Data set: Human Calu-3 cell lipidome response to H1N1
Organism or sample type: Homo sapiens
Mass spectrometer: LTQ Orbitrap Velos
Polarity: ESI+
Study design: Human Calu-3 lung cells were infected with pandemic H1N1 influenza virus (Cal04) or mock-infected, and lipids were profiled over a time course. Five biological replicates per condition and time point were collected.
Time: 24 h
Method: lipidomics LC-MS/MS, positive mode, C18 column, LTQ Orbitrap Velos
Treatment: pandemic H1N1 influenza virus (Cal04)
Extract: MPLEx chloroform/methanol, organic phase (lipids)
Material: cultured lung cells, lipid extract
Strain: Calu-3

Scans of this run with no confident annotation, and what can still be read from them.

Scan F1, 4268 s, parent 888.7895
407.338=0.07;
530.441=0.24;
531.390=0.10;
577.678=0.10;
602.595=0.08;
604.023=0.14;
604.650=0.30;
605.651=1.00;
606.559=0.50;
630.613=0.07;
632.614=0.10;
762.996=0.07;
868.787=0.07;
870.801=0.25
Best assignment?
Best ion formula, uncertain: C56H106NO6+. A better scan would help confirm this.

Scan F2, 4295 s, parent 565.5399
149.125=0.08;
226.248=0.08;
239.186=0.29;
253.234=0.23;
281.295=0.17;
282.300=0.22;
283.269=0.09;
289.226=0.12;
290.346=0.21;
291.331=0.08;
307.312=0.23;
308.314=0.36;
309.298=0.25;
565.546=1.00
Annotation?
No annotation.

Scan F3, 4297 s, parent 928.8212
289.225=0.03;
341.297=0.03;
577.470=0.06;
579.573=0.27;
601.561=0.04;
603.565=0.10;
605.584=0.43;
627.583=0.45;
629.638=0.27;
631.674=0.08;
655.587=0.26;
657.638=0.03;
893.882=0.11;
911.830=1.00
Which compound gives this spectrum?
The ion is C59H110NO6+. A better scan would help confirm this.
